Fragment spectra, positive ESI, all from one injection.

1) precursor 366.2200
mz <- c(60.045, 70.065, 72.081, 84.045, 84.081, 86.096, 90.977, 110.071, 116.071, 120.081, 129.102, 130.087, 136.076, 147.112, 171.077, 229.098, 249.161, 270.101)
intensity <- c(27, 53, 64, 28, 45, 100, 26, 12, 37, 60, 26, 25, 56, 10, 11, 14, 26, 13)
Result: Fragments with one fitting formula: 147.112 C6H15N2O2+, 136.076 C8H10NO+, 120.081 C8H10N+, 116.071 C5H10NO2+, 86.096 C5H12N+, 84.081 C5H10N+, 84.045 C4H6NO+, 72.081 C4H10N+, 70.065 C4H8N+, 60.045 C2H6NO+. Possible markers: 136.076 (tyrosine immonium), 120.081 (phenylalanine immonium), 86.096 (leucine or isoleucine immonium). Tentative formulas, best first: C19H32N3O2S+ (score 0.11, explains 85%). Elutes at 74 s.

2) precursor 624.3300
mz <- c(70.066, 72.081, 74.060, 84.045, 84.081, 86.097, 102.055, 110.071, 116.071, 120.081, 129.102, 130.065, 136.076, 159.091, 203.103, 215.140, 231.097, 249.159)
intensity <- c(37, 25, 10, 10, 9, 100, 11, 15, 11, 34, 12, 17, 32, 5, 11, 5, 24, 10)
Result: Fragments with one fitting formula: 130.065 C9H8N+, 120.081 C8H10N+, 116.071 C5H10NO2+, 102.055 C4H8NO2+, 86.097 C5H12N+, 84.081 C5H10N+, 84.045 C4H6NO+, 74.060 C3H8NO+, 72.081 C4H10N+, 70.066 C4H8N+. Possible markers: 130.065 (indole methylene), 120.081 (phenylalanine immonium), 86.097 (leucine or isoleucine immonium). Elutes at 148 s.

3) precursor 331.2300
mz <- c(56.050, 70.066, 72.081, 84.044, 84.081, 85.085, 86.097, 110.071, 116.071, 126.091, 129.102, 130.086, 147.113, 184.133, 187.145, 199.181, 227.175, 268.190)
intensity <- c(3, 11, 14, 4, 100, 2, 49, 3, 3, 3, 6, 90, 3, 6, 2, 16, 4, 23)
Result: Fragments with one fitting formula: 86.097 C5H12N+, 84.081 C5H10N+, 72.081 C4H10N+, 70.066 C4H8N+. Possible markers: 86.097 (leucine or isoleucine immonium), 84.081 (lysine or pipecolate immonium). Elutes at 77 s.

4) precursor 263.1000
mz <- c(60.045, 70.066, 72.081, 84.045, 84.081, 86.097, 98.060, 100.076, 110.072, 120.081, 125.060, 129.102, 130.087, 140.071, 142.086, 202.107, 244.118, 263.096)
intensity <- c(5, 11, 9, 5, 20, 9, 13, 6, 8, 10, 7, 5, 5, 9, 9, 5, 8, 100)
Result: Fragments with one fitting formula: 120.081 C8H10N+, 86.097 C5H12N+, 84.081 C5H10N+, 84.045 C4H6NO+, 72.081 C4H10N+, 70.066 C4H8N+, 60.045 C2H6NO+. Possible markers: 120.081 (phenylalanine immonium), 86.097 (leucine or isoleucine immonium), 84.081 (lysine or pipecolate immonium). Elutes at 32 s.

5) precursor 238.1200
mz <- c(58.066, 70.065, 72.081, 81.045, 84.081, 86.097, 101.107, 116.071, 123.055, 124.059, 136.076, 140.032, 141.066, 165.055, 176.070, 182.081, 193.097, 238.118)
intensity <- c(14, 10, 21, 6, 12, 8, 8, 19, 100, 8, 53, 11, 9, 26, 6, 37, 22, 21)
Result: C11H16N3O3+; most likely C11H15N3O3 as [M+H]+. No structure assigned. A better scan would help confirm this. Estimated probability 0.85. Elutes at 28 s.
Peak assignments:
238.118 precursor
193.097 C10H13N2O2+
182.081 C9H12NO3+
176.070 C10H10NO2+
165.055 C9H9O3+
141.066 C6H9N2O2+
136.076 C8H10NO+
123.055 C6H7N2O+
116.071 C5H10NO2+
101.107 C5H13N2+
86.097 C5H12N+
84.081 C5H10N+
81.045 C4H5N2+
72.081 C4H10N+
70.065 C4H8N+
58.066 C3H8N+
Chance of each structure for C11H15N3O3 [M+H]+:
O=C(O)C1CCCN1C(=O)CCc1c[nH]cn1 (in silico) (0.15)
other (0.85)

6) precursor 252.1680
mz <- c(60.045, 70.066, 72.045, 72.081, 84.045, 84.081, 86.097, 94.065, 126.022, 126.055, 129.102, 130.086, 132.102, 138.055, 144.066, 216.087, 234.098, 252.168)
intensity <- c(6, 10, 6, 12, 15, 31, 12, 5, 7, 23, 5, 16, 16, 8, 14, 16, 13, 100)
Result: Fragments with one fitting formula: 86.097 C5H12N+, 84.081 C5H10N+, 84.045 C4H6NO+, 72.081 C4H10N+, 72.045 C3H6NO+, 70.066 C4H8N+, 60.045 C2H6NO+. Possible markers: 86.097 (leucine or isoleucine immonium), 84.081 (lysine or pipecolate immonium), 84.045 (glutamate or glutamine fragment). Elutes at 17 s.

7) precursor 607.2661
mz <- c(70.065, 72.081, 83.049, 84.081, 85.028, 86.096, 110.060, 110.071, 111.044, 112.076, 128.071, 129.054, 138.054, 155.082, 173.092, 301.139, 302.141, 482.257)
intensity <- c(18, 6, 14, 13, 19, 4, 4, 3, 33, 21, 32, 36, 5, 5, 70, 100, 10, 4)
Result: Fragments with one fitting formula: 85.028 C4H5O2+, 84.081 C5H10N+, 72.081 C4H10N+, 70.065 C4H8N+. Possible markers: 70.065 (proline immonium). Elutes at 97 s.

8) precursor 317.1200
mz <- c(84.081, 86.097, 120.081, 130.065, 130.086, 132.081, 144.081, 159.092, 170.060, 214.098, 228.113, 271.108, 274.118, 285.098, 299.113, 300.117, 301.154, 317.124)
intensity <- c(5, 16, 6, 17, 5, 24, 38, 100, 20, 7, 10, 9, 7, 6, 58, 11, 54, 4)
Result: Fragments with one fitting formula: 159.092 C10H11N2+, 132.081 C9H10N+, 130.065 C9H8N+, 120.081 C8H10N+, 86.097 C5H12N+. Possible markers: 159.092 (tryptophan immonium), 130.065 (indole methylene), 86.097 (leucine or isoleucine immonium). Elutes at 149 s.

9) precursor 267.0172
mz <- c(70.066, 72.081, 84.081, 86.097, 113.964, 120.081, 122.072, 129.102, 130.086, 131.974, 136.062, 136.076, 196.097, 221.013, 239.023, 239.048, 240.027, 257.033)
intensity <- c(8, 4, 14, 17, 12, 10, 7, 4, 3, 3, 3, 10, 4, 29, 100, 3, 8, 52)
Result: Losses from the precursor: CO to 239.023, CH2O2 to 221.013. Elutes at 77 s.

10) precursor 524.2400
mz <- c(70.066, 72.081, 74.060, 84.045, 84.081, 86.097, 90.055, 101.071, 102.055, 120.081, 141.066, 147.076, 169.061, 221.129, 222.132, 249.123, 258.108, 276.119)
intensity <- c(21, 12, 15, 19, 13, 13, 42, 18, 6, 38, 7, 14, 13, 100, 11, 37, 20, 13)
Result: Fragments with one fitting formula: 147.076 C5H11N2O3+, 141.066 C6H9N2O2+, 120.081 C8H10N+, 102.055 C4H8NO2+, 101.071 C4H9N2O+, 90.055 C3H8NO2+, 86.097 C5H12N+, 84.081 C5H10N+, 84.045 C4H6NO+, 74.060 C3H8NO+, 72.081 C4H10N+, 70.066 C4H8N+. Possible markers: 120.081 (phenylalanine immonium), 84.045 (glutamate or glutamine fragment), 70.066 (proline immonium). Elutes at 90 s.

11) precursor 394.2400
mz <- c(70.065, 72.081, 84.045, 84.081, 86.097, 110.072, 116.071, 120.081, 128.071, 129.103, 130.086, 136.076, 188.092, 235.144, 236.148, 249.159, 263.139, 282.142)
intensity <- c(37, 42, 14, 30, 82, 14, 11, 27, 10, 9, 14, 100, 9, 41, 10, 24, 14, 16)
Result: Fragments with one fitting formula: 129.103 C6H13N2O+, 120.081 C8H10N+, 116.071 C5H10NO2+, 86.097 C5H12N+, 84.081 C5H10N+, 84.045 C4H6NO+, 72.081 C4H10N+, 70.065 C4H8N+. Possible markers: 120.081 (phenylalanine immonium), 86.097 (leucine or isoleucine immonium), 84.081 (lysine or pipecolate immonium). Elutes at 136 s.

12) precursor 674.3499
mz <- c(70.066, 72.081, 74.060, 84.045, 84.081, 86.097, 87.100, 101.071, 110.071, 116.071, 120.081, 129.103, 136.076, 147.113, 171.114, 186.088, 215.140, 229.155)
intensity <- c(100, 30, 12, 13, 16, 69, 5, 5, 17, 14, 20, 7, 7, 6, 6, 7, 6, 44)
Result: Fragments with one fitting formula: 147.113 C6H15N2O2+, 120.081 C8H10N+, 116.071 C5H10NO2+, 101.071 C4H9N2O+, 86.097 C5H12N+, 84.081 C5H10N+, 84.045 C4H6NO+, 74.060 C3H8NO+, 72.081 C4H10N+, 70.066 C4H8N+. Possible markers: 120.081 (phenylalanine immonium), 86.097 (leucine or isoleucine immonium), 84.081 (lysine or pipecolate immonium). Elutes at 151 s.

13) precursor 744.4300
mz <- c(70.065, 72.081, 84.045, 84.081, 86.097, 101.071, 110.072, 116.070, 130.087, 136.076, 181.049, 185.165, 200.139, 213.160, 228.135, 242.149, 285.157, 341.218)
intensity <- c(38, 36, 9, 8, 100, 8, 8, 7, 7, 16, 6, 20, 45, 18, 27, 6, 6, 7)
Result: Fragments with one fitting formula: 130.087 C6H12NO2+, 116.070 C5H10NO2+, 101.071 C4H9N2O+, 86.097 C5H12N+, 84.081 C5H10N+, 84.045 C4H6NO+, 72.081 C4H10N+, 70.065 C4H8N+. Possible markers: 86.097 (leucine or isoleucine immonium), 70.065 (proline immonium). Elutes at 144 s.

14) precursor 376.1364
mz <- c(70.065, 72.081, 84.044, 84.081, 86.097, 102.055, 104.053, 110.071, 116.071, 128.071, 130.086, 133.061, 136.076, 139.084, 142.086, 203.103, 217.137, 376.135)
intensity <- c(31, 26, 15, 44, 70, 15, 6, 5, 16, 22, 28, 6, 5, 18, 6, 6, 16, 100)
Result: C17H23NNaO7+; most likely C17H23NO7 as [M+Na]+. No structure assigned. This ion alone may not settle the call. Estimated probability 0.83. Elutes at 44 s.
Peak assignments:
376.135 precursor
203.103 C11H16NaO2+
142.086 C7H12NO2+
136.076 C8H10NO+
130.086 C6H12NO2+
128.071 C6H10NO2+
116.071 C5H10NO2+
102.055 C4H8NO2+
86.097 C5H12N+
84.081 C5H10N+
84.044 C4H6NO+
72.081 C4H10N+
70.065 C4H8N+

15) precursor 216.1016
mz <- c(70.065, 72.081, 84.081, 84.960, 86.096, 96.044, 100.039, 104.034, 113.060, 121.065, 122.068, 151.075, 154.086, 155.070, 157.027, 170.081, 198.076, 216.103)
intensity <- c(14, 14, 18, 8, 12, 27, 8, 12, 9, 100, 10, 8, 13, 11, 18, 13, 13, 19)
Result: Composition C13H14NO2+; not identified further. A better scan would help confirm this. Estimated probability 0.98. Elutes at 47 s.
Peak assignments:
216.103 precursor
151.075 C9H11O2+
121.065 C8H9O+
113.060 C6H9O2+
100.039 C4H6NO2+
96.044 C5H6NO+
84.081 C5H10N+
70.065 C4H8N+

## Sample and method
Sample origin: Mus musculus
MS platform: Q Exactive
Preparation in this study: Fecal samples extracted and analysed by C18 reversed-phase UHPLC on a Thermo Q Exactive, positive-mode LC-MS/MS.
Strain: C57BL/6N
Medium: regular chow diet
Latitude and longitude as deposited: 42.06 N, 87.67 W
Time: day 2 of sleep disruption
Material: feces
Method: C18 RP UHPLC, Q Exactive, positive mode
Treatment: sleep disruption
Dataset: ONR MouseStudy
Keywords: Sleep Disruption
Accession: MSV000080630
